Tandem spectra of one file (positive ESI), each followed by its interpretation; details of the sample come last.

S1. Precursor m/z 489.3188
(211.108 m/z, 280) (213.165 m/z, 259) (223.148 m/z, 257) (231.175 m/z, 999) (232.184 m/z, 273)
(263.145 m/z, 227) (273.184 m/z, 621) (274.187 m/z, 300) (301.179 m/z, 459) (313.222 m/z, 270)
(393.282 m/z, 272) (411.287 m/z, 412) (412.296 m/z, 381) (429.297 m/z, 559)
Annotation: Precursor loses C2H4O2 to 429.297. Best ion formula, uncertain: C29H45O6+. A better scan would help confirm this. Retention 245 s.

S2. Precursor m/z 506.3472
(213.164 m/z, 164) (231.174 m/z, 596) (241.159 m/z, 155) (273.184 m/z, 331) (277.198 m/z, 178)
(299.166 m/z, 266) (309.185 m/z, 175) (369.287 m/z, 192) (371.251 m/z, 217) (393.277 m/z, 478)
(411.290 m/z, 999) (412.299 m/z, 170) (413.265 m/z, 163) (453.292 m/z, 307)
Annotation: Best ion formula, uncertain: C29H48NO6+. Retention 246 s.

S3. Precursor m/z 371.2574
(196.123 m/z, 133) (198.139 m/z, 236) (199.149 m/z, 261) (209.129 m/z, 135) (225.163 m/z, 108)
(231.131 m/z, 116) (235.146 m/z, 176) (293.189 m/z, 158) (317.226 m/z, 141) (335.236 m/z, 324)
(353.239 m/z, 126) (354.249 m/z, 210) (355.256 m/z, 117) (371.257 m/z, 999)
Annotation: Precursor loses 2 H2O to 335.236, 3 H2O to 317.226. Fragments: 335.236 C24H31O+, 293.189 C21H25O+, 199.149 C15H19+. The ion is C24H35O3+. Retention 247 s.

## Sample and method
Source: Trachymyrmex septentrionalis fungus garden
MS platform: maXis
Extract: dichloromethane/methanol
Material: fungus garden
Method: C18 reversed phase, ESI, maXis Q-TOF
Data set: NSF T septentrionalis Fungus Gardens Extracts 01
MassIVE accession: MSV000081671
